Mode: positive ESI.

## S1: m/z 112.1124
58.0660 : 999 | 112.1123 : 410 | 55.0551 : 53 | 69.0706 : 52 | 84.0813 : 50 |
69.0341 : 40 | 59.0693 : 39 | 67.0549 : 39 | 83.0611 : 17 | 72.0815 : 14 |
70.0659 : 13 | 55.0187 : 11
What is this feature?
Tentative composition C7H14N+. The call may need more than this one scan. Estimated probability 0.52. Retention 4.7 min.
Structure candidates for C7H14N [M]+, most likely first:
1,1-dimethyl-3,6-dihydro-2H-pyridin-1-ium, C[N+]1(C)CC=CCC1, p=18%
not listed, p=82%
Peak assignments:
m/z 112.1123 C7H14N+ precursor
m/z 84.0813 C5H10N+ loss of C2H4
m/z 69.0706 C5H9+ loss of C2H5N
m/z 58.0660 C3H8N+ loss of C4H6
m/z 55.0551 C4H7+ loss of C3H7N

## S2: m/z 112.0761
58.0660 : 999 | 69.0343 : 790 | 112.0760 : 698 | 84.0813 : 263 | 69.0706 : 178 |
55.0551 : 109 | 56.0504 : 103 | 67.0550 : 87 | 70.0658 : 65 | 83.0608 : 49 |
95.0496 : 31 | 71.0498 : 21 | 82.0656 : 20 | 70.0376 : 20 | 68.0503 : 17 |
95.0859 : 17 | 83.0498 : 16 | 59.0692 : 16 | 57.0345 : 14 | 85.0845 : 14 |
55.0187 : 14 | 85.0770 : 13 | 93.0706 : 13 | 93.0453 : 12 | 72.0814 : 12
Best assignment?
Mass differences fit CO to 84.0813, HNCO to 69.0706. Retention 2.4 min.

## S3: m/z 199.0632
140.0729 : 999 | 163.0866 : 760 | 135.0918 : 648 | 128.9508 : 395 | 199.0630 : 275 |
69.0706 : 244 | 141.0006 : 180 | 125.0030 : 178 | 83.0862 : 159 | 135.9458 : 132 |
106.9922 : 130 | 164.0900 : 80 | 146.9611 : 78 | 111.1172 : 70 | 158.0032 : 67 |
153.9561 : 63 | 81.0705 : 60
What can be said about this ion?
Mass differences fit HCl to 163.0866. Fragments with one fitting formula: 135.0918 C8H11N2+. Retention 2.7 min.

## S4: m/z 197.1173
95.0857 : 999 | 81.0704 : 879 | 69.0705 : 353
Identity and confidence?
Likely formula C11H16O3 ([M+H]+, ion C11H17O3+). Estimated probability 0.72. Retention 3.0 min.
Peak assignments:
m/z 95.0857 C7H11+ loss of C4H6O3
m/z 81.0704 C6H9+ loss of C5H8O3
m/z 69.0705 C5H9+ loss of C6H8O3

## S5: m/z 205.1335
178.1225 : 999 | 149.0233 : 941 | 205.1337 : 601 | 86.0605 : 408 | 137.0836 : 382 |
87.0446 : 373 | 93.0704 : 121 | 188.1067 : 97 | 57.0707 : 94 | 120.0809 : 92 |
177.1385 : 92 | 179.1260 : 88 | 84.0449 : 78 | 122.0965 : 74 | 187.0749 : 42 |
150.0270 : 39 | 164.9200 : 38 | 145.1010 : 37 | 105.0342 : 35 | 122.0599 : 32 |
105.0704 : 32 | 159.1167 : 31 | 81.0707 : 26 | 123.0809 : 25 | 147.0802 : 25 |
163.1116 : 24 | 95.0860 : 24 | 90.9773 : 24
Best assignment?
Tentative composition C12H17N2O+. Estimated probability 0.59. Retention 3.9 min.
Peak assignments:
m/z 205.1337 C12H17N2O+ precursor
m/z 188.1067 C12H14NO+ loss of NH3
m/z 178.1225 C11H16NO+ loss of HCN
m/z 177.1385 C11H17N2+ loss of CO
m/z 137.0836 C8H11NO+•
m/z 122.0965 C8H12N+ loss of C4H5NO
m/z 120.0809 C8H10N+ loss of C4H7NO
m/z 93.0704 C7H9+ loss of C5H8N2O
m/z 86.0605 C4H8NO+ loss of C8H9N
m/z 84.0449 C4H6NO+ loss of C8H11N
m/z 57.0707 C4H9+ loss of C8H8N2O

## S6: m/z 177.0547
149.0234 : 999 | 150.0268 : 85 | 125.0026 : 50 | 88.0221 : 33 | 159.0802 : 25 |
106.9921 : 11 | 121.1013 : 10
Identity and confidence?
Tentative composition C10H9O3+. May be an in-source fragment. Estimated probability 0.84. Retention 4.1 min.
Peak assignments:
m/z 149.0234 C8H5O3+ loss of C2H4

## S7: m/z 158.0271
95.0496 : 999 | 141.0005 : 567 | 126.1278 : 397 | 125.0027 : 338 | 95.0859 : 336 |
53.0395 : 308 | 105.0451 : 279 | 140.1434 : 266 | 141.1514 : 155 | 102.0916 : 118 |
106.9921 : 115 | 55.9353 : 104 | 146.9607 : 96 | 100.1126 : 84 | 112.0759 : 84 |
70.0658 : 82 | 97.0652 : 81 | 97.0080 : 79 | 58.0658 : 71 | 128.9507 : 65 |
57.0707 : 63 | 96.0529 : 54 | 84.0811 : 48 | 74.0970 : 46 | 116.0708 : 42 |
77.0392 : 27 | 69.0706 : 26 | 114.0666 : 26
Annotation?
Composition C6H8NO2S+; not identified further. Retention 3.9 min.

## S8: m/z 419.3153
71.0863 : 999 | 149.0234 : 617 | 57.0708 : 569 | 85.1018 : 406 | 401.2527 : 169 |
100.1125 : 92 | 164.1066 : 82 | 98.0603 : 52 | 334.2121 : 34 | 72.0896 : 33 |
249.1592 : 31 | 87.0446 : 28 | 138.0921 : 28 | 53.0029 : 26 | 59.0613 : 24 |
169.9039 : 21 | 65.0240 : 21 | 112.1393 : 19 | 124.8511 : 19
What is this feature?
Tentative composition C26H43O4+. The call may need more than this one scan. Estimated probability 0.78. Retention 2.9 min.
Peak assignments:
m/z 149.0234 C8H5O3+
m/z 85.1018 C6H13+
m/z 71.0863 C5H11+
m/z 57.0708 C4H9+

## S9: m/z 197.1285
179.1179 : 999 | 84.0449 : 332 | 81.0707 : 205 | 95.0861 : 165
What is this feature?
Composition C10H17N2O2+; not identified further. Estimated probability 1.00. Retention 2.0 min.
Structure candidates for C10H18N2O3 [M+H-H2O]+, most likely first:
Dethiobiotin, CC1NC(=O)NC1CCCCCC(=O)O, p=26%
not listed, p=74%
Peak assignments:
m/z 179.1179 C10H15N2O+ loss of H2O
m/z 95.0861 C7H11+ loss of C3H6N2O2
m/z 84.0449 C4H6NO+ loss of C6H11NO
m/z 81.0707 C6H9+ loss of C4H8N2O2

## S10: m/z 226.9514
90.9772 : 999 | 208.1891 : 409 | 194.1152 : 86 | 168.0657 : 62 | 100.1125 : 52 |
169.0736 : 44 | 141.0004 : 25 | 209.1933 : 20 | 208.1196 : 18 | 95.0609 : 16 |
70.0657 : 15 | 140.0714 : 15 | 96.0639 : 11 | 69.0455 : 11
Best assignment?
No annotation. Retention 1.1 min.

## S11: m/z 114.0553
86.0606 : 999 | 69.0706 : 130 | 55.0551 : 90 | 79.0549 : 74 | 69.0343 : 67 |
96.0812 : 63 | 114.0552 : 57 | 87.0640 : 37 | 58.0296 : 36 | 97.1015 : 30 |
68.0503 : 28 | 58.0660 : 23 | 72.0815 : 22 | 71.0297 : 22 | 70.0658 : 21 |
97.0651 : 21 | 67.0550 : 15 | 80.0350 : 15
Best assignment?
Mass differences fit CO to 86.0606. Retention 1.8 min.

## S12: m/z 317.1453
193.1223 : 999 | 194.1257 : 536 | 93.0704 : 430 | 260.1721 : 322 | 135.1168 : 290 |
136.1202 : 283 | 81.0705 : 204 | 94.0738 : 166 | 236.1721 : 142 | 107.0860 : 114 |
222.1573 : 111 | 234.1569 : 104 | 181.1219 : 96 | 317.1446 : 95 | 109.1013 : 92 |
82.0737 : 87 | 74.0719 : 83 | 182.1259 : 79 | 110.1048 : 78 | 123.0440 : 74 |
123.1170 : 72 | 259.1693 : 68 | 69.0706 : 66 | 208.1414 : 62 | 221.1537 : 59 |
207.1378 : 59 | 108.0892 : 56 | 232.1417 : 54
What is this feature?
Fragments with one fitting formula: 135.1168 C10H15+, 123.0440 C7H7O2+, 109.1013 C8H13+, 107.0860 C8H11+, 93.0704 C7H9+. Retention 1.4 min.

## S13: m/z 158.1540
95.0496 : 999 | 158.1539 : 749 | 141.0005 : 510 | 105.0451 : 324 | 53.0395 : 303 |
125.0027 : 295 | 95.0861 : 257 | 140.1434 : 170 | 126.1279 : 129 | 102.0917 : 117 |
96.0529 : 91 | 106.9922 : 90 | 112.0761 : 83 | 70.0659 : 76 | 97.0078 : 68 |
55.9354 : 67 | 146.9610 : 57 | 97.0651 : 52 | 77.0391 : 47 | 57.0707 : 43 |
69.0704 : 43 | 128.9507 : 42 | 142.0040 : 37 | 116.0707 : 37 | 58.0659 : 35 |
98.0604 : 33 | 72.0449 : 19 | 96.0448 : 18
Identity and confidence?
Tentative composition C9H20NO+. Some main peaks are unassigned, so the spectrum may be mixed. Retention 2.3 min.

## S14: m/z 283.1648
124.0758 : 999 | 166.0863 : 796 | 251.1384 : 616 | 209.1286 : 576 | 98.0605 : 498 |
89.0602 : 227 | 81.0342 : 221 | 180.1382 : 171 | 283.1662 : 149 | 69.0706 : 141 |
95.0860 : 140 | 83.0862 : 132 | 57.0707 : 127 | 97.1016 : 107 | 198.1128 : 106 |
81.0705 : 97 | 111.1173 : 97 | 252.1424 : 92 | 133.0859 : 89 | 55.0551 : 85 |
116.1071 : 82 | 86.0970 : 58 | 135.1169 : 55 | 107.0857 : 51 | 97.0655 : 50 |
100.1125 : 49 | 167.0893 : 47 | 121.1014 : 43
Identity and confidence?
Tentative composition C14H23N2O4+. The call may need more than this one scan. Estimated probability 0.53. Retention 3.2 min.
Peak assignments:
m/z 283.1662 C14H23N2O4+ precursor
m/z 251.1384 C13H19N2O3+ loss of CH4O
m/z 209.1286 C11H17N2O2+ loss of C3H6O2
m/z 198.1128 C10H16NO3+ loss of C4H7NO
m/z 180.1382 C11H18NO+ loss of C3H5NO3
m/z 166.0863 C9H12NO2+ loss of C5H11NO2
m/z 135.1169 C10H15+ loss of C4H8N2O4
m/z 124.0758 C7H10NO+ loss of C7H13NO3
m/z 121.1014 C9H13+ loss of C5H10N2O4
m/z 116.1071 C6H14NO+ loss of C8H9NO3
m/z 111.1173 C8H15+ loss of C6H8N2O4
m/z 107.0857 C8H11+ loss of C6H12N2O4
m/z 100.1125 C6H14N+ loss of C8H9NO4
m/z 98.0605 C5H8NO+ loss of C9H15NO3
m/z 97.1016 C7H13+ loss of C7H10N2O4
m/z 97.0655 C6H9O+ loss of C8H14N2O3
m/z 95.0860 C7H11+ loss of C7H12N2O4
m/z 86.0970 C5H12N+ loss of C9H11NO4
m/z 83.0862 C6H11+
m/z 81.0705 C6H9+
m/z 81.0342 C5H5O+
m/z 69.0706 C5H9+
m/z 57.0707 C4H9+
m/z 55.0551 C4H7+

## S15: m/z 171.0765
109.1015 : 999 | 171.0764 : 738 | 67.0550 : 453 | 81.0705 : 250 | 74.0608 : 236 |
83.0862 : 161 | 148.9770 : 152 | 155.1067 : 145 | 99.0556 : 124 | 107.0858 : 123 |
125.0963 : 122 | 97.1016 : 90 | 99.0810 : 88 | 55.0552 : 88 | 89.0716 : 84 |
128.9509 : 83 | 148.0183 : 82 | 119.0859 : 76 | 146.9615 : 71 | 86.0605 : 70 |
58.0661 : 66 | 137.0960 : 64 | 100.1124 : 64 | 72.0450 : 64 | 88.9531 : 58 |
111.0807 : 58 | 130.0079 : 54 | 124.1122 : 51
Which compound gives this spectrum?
Fragments with one fitting formula: 119.0859 C9H11+, 107.0858 C8H11+, 99.0556 C4H7N2O+, 86.0605 C4H8NO+. Retention 3.1 min.

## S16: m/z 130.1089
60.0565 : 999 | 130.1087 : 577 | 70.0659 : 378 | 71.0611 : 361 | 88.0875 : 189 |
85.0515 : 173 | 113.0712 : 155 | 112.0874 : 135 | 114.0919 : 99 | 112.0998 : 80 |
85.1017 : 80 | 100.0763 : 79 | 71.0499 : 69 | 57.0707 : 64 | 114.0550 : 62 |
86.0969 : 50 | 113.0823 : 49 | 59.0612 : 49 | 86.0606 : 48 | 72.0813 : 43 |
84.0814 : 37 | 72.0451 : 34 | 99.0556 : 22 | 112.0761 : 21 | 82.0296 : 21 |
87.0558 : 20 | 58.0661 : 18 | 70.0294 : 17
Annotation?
Likely formula C4H11N5 ([M+H]+, ion C4H12N5+). Likely class: Organonitrogen compounds. This scan alone may not settle the call. Estimated probability 0.92. Retention 1.0 min.
Peak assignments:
m/z 130.1087 C4H12N5+ precursor
m/z 113.0823 C4H9N4+ loss of NH3
m/z 88.0875 C3H10N3+ loss of CH2N2
m/z 71.0611 C3H7N2+ loss of CH5N3
m/z 59.0612 C2H7N2+ loss of C2H5N3

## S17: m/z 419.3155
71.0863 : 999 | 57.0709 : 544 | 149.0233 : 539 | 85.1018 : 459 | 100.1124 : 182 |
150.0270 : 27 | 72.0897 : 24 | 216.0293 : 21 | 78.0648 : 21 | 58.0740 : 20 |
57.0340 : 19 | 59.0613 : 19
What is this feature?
Likely formula C26H42O4 ([M+H]+, ion C26H43O4+). Likely class: Benzene and substituted derivatives. Estimated probability 0.97. Retention 3.8 min.
Structure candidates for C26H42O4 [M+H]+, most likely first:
Diisononyl phthalate, CC(C)CCCCCCOC(=O)c1ccccc1C(=O)OCCCCCCC(C)C, p=30%
Bis(3,5,5-trimethylhexyl) phthalate, CC(CCOC(=O)c1ccccc1C(=O)OCCC(C)CC(C)(C)C)CC(C)(C)C, p=5%
bis(2,4-dimethylheptyl) benzene-1,2-dicarboxylate, CCCC(C)CC(C)COC(=O)c1ccccc1C(=O)OCC(C)CC(C)CCC, p=3%
not listed, p=62%
Peak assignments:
m/z 149.0233 C8H5O3+
m/z 85.1018 C6H13+
m/z 71.0863 C5H11+
m/z 57.0709 C4H9+

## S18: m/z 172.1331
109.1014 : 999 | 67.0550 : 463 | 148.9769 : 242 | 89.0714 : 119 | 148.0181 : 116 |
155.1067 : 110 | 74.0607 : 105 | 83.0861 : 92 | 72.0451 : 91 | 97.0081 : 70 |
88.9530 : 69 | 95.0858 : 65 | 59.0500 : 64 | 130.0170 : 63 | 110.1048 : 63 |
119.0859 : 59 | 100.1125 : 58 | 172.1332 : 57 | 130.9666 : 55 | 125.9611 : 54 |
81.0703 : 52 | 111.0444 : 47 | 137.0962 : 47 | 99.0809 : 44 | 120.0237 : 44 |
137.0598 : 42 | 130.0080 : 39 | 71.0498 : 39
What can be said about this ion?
Likely formula C9H14O2 ([M+NH4]+, ion C9H18NO2+). Estimated probability 0.78. Retention 0.8 min.
Peak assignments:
m/z 172.1332 C9H18NO2+ precursor
m/z 155.1067 C9H15O2+ loss of NH3
m/z 137.0962 C9H13O+ loss of H2O + NH3
m/z 119.0859 C9H11+ loss of 2 H2O + NH3
m/z 109.1014 C8H13+ loss of CH5NO2
m/z 99.0809 C6H11O+ loss of C3H7NO
m/z 95.0858 C7H11+ loss of C2H7NO2
m/z 83.0861 C6H11+ loss of C3H7NO2
m/z 81.0703 C6H9+ loss of C3H9NO2
m/z 67.0550 C5H7+ loss of C4H11NO2
m/z 59.0500 C3H7O+ loss of C6H11NO

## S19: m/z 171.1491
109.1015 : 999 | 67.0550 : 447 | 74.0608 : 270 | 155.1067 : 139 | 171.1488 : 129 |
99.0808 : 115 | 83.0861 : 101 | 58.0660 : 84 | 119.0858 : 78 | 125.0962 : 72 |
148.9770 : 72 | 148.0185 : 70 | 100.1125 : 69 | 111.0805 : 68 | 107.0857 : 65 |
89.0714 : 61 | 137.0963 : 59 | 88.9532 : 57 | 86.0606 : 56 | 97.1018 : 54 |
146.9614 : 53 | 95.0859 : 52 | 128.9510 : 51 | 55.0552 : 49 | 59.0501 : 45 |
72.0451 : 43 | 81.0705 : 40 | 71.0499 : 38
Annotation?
Likely formula C9H18N2O ([M+H]+, ion C9H19N2O+). Estimated probability 0.83. Retention 4.3 min.
Peak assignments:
m/z 171.1488 C9H19N2O+ precursor
m/z 125.0962 C8H13O+ loss of CH6N2
m/z 111.0805 C7H11O+ loss of C2H8N2
m/z 109.1015 C8H13+ loss of CH6N2O
m/z 107.0857 C8H11+ loss of CH8N2O
m/z 100.1125 C6H14N+ loss of C3H5NO
m/z 99.0808 C6H11O+ loss of C3H8N2
m/z 97.1018 C7H13+ loss of C2H6N2O
m/z 95.0859 C7H11+ loss of C2H8N2O
m/z 89.0714 C3H9N2O+ loss of C6H10
m/z 86.0606 C4H8NO+ loss of C5H11N
m/z 83.0861 C6H11+ loss of C3H8N2O
m/z 74.0608 C3H8NO+ loss of C6H11N
m/z 72.0451 C3H6NO+ loss of C6H13N
m/z 67.0550 C5H7+ loss of C4H12N2O
m/z 59.0501 C3H7O+ loss of C6H12N2
m/z 58.0660 C3H8N+ loss of C6H11NO
m/z 55.0552 C4H7+ loss of C5H12N2O

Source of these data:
Species named by the depositors: Water
Method: in-house method, reversed-phase LC-HRMS
Material: drinking water passive sampler extract
Tags: Network
